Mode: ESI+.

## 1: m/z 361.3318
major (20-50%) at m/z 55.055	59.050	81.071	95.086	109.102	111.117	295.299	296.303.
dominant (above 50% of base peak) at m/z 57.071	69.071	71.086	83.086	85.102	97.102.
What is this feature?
Tentative composition C21H45O4+. It comes off at 724 s.
Peak assignments: m/z 295.299 C20H39O+ (loss of CH6O3) | m/z 111.117 C8H15+ | m/z 109.102 C8H13+ | m/z 97.102 C7H13+ | m/z 95.086 C7H11+ | m/z 85.102 C6H13+ | m/z 83.086 C6H11+ | m/z 81.071 C6H9+ | m/z 71.086 C5H11+ | m/z 69.071 C5H9+ | m/z 59.050 C3H7O+ | m/z 57.071 C4H9+ | m/z 55.055 C4H7+

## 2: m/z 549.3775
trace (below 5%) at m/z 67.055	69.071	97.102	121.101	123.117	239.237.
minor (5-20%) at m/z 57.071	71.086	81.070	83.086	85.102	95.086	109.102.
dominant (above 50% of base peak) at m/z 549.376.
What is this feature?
Tentative composition C30H54NaO7+. This ion alone may not settle the call. It comes off at 725 s.
Peak assignments: m/z 549.376 C30H54NaO7+ precursor | m/z 239.237 C16H31O+ | m/z 123.117 C9H15+ | m/z 121.101 C9H13+ | m/z 109.102 C8H13+ | m/z 97.102 C7H13+ | m/z 95.086 C7H11+ | m/z 85.102 C6H13+ | m/z 83.086 C6H11+ | m/z 81.070 C6H9+ | m/z 71.086 C5H11+ | m/z 69.071 C5H9+ | m/z 67.055 C5H7+ | m/z 57.071 C4H9+

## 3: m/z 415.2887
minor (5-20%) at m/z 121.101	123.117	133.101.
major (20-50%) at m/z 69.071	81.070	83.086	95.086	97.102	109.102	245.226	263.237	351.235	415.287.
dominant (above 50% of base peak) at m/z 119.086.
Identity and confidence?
C23H43O4S+; most likely C23H42O4S as [M+H]+. No structure assigned. It comes off at 725 s.
Peak assignments: m/z 415.287 C23H43O4S+ precursor | m/z 351.235 C21H35O2S+ (loss of C2H8O2) | m/z 263.237 C18H31O+ (loss of C5H12O3S) | m/z 245.226 C18H29+ (loss of C5H14O4S) | m/z 133.101 C10H13+ | m/z 123.117 C9H15+ | m/z 121.101 C9H13+ | m/z 119.086 C9H11+ | m/z 109.102 C8H13+ | m/z 97.102 C7H13+ | m/z 95.086 C7H11+ | m/z 83.086 C6H11+ | m/z 81.070 C6H9+ | m/z 69.071 C5H9+

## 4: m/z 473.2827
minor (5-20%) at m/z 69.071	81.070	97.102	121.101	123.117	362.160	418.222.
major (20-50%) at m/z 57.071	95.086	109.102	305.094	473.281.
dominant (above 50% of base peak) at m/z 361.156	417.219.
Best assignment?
C28H42O4P+; most likely C28H41O4P as [M+H]+. No structure assigned. It comes off at 725 s.
Candidates for C28H41O4P [M+H]+, with the chance of each: 0.11 CC(C)(C)c1cc2c(c(C(C)(C)C)c1)OP(=O)(O)Oc1c-2cc(C(C)(C)C)cc1C(C)(C)C | 0.89 none of these
Peak assignments: m/z 473.281 C28H42O4P+ precursor | m/z 417.219 C24H34O4P+ (loss of C4H8) | m/z 361.156 C20H26O4P+ (loss of C8H16) | m/z 305.094 C16H18O4P+ (loss of C12H24) | m/z 123.117 C9H15+ | m/z 121.101 C9H13+ | m/z 109.102 C8H13+ | m/z 97.102 C7H13+ | m/z 95.086 C7H11+ | m/z 81.070 C6H9+ | m/z 69.071 C5H9+ | m/z 57.071 C4H9+

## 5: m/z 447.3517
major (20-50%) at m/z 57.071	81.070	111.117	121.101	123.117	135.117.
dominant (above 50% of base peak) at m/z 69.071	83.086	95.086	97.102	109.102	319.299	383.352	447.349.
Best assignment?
Fragments with one fitting formula: 135.117 C10H15+, 123.117 C9H15+, 121.101 C9H13+, 111.117 C8H15+, 109.102 C8H13+, 97.102 C7H13+, 95.086 C7H11+, 83.086 C6H11+, 81.070 C6H9+, 69.071 C5H9+, 57.071 C4H9+. Ranked ion formulas (unconfirmed): C25H51O4S+ (score 0.30, explains 96%). It comes off at 726 s.

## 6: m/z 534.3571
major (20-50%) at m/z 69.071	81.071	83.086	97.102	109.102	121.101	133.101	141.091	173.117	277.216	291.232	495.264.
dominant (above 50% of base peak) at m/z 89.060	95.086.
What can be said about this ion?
Tentatively the lipid LPE 22:2 (C27H52NO7P, [M+H]+). It comes off at 729 s.
Peak assignments: m/z 291.232 C19H31O2+ | m/z 277.216 C18H29O2+ | m/z 173.117 C9H17O3+ | m/z 141.091 C8H13O2+ | m/z 133.101 C10H13+ | m/z 121.101 C9H13+ | m/z 109.102 C8H13+ | m/z 97.102 C7H13+ | m/z 95.086 C7H11+ | m/z 83.086 C6H11+ | m/z 81.071 C6H9+ | m/z 69.071 C5H9+

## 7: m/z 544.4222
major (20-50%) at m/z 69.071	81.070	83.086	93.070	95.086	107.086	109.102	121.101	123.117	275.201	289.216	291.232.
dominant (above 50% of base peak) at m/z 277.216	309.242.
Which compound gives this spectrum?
Tentative composition C30H58NO7+. It comes off at 730 s.
Peak assignments: m/z 309.242 C19H33O3+ | m/z 291.232 C19H31O2+ | m/z 289.216 C19H29O2+ | m/z 277.216 C18H29O2+ | m/z 275.201 C18H27O2+ | m/z 123.117 C9H15+ | m/z 121.101 C9H13+ | m/z 109.102 C8H13+ | m/z 107.086 C8H11+ | m/z 95.086 C7H11+ | m/z 93.070 C7H9+ | m/z 83.086 C6H11+ | m/z 81.070 C6H9+ | m/z 69.071 C5H9+

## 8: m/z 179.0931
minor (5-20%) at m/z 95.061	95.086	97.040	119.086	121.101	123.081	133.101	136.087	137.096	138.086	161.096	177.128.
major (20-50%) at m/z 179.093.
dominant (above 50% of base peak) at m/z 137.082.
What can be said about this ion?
Tentative composition C8H11N4O+. It comes off at 730 s.
Peak assignments: m/z 179.093 C8H11N4O+ precursor | m/z 137.096 C7H11N3+• | m/z 137.082 C6H9N4+ (loss of C2H2O) | m/z 136.087 C7H10N3+ (loss of HNCO) | m/z 97.040 C4H5N2O+ (loss of C4H6N2) | m/z 95.061 C5H7N2+ (loss of C3H4N2O)

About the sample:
Listed for the study as a whole: Synechococcus, environmental samples
MS platform: Q Exactive HF-X
Preparation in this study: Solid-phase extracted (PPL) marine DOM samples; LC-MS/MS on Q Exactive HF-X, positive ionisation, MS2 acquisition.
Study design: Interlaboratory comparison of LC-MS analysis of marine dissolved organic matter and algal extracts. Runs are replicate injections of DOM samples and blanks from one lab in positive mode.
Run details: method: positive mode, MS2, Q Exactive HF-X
Dataset: DOM Interlab-LCMS 2021 - lab 18
Tags: DOM, Interlab LCMS
